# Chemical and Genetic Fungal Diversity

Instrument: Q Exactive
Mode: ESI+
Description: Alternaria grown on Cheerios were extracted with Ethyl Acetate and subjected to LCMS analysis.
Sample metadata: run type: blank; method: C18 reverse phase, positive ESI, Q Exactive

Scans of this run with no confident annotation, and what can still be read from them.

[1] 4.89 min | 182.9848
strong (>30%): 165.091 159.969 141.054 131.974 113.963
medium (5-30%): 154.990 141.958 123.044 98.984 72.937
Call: Likely iron adduct ion: FeC5H7N2O2+.

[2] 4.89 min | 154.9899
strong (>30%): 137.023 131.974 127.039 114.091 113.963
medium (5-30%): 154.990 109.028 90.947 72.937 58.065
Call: Likely iron adduct ion: FeC4H7N2O+. A better scan would help confirm this.

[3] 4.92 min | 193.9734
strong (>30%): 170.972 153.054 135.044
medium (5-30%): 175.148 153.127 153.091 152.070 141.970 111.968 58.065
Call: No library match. No confident formula.

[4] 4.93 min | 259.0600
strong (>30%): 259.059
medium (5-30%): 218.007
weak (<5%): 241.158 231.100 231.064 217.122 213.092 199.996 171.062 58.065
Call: Best ion formula, uncertain: C14H11O5+. A better scan would help confirm this.

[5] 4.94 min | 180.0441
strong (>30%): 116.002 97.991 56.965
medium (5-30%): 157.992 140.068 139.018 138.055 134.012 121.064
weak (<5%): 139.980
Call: Likely calcium adduct ion: CaC6H10N3O+.

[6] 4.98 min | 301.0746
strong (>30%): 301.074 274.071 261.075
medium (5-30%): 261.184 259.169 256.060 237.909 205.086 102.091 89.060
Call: Ion formula C18H15NaOP+; adduct and structure open. Another ion of the same compound would help confirm this. Some main peaks are unassigned, so the spectrum may be mixed.

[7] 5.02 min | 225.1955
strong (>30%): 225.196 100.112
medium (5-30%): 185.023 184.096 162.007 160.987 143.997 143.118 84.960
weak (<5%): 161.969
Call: Dicyclohexylurea, O=C(NC1CCCCC1)NC1CCCCC1; C13H24N2O, [M+H]+. No standard was run.

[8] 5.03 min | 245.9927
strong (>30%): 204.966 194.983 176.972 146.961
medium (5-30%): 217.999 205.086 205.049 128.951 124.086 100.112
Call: Likely inorganic or metal-containing ion.

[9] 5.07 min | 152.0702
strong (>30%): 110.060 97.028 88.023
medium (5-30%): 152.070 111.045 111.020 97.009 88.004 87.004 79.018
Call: Ion C8H10NO2+, likely [M+H]+ of C8H9NO2; structure open. Some main peaks are unassigned, so the spectrum may be mixed.

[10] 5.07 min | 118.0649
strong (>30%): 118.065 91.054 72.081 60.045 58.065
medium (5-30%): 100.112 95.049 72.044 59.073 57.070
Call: Ion formula C8H8N+; adduct and structure open.

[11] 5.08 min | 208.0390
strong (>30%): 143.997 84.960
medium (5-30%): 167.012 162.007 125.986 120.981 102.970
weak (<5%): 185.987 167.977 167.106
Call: Likely calcium adduct ion: CaC7H10N3O2+.

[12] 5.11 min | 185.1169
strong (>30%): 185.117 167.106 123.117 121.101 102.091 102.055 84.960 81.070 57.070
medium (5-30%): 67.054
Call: Ion C10H17O3+, likely [M+H]+ of C10H16O3; structure open.
Annotated peaks: 57.070 = C4H9+ | 67.054 = C5H7+ | 81.070 = C6H9+ | 121.101 = C9H13+ (loss of CH2O2 + H2O) | 123.117 = C9H15+ (loss of CH2O3) | 167.106 = C10H15O2+ (loss of H2O) | 185.117 = C10H17O3+ precursor

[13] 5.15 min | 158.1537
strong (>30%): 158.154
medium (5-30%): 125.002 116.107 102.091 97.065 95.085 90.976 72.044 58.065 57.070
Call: Ion C9H20NO+, likely [M+H]+ of C9H19NO; structure open.
Annotated peaks: 57.070 = C4H9+ | 58.065 = C3H8N+ | 72.044 = C3H6NO+ (loss of C6H14) | 95.085 = C7H11+ (loss of C2H9NO) | 102.091 = C5H12NO+ (loss of C4H8) | 116.107 = C6H14NO+ (loss of C3H6) | 158.154 = C9H20NO+ precursor

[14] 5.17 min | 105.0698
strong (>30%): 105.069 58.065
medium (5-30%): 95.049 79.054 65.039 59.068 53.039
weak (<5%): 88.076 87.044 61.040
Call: Ion formula C8H9+; adduct and structure open.

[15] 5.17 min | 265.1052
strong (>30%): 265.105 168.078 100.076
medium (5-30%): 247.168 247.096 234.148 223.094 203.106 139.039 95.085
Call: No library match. No confident formula. Precursor loses H2O to 247.096, C2H2O to 223.094. Fragments with one fitting formula: 139.039 C7H7O3+, 100.076 C5H10NO+, 95.085 C7H11+.
